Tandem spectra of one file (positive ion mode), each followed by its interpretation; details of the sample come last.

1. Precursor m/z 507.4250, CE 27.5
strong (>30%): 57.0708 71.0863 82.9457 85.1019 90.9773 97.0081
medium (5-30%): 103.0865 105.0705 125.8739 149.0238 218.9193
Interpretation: Composition C31H56NO4+; not identified further. What was isolated is the M+1 isotope of that ion. tR 490 s.

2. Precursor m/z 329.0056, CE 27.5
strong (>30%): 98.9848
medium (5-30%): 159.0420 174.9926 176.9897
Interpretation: Best ion formula, uncertain: C9H19Cl3O4P+. What was isolated is the M+2 isotope of that ion. tR 489 s.

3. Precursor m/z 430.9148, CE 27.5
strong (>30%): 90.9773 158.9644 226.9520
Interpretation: Reads as salt cluster ion (C6H6O12Na7+). tR 491 s.

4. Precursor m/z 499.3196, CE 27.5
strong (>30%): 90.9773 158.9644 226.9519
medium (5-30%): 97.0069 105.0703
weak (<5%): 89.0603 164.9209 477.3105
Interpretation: Composition C29H48KO4+; not identified further. This ion alone may not settle the call. Some main peaks are unassigned, so the spectrum may be mixed. The spectrum may be mixed. tR 487 s.

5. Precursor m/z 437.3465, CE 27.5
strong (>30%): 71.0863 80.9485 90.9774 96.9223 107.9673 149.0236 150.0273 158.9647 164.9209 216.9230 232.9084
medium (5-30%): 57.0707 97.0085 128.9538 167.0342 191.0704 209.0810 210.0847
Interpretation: Composition C26H46NO4+; not identified further. What was isolated is the M+1 isotope of that ion. tR 491 s.

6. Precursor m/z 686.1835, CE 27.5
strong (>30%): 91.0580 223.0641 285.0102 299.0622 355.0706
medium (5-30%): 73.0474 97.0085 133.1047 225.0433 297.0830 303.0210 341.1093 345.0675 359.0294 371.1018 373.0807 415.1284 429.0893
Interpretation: Likely siloxane background ion. tR 487 s.

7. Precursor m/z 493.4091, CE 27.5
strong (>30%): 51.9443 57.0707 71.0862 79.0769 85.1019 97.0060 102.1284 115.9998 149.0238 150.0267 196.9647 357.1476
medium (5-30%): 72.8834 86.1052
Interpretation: Best ion formula, uncertain: C30H54NO4+. What was isolated is the M+1 isotope of that ion. tR 487 s.

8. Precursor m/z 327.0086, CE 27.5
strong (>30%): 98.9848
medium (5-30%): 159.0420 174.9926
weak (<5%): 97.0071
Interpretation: Best ion formula, uncertain: C9H19Cl3O4P+. tR 489 s.

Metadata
Organism: Homo sapiens
Instrument: Thermo Q Exactive Orbitrap
Study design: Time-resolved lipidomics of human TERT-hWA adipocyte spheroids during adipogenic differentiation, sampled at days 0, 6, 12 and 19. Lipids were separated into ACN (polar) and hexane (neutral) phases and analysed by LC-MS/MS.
Treatment: adipogenic differentiation cocktail
Method: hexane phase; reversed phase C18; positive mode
Extract: hexane phase
Strain: TERT-hWA
Time: day 12
Material: Adipocyte spheroids
Title: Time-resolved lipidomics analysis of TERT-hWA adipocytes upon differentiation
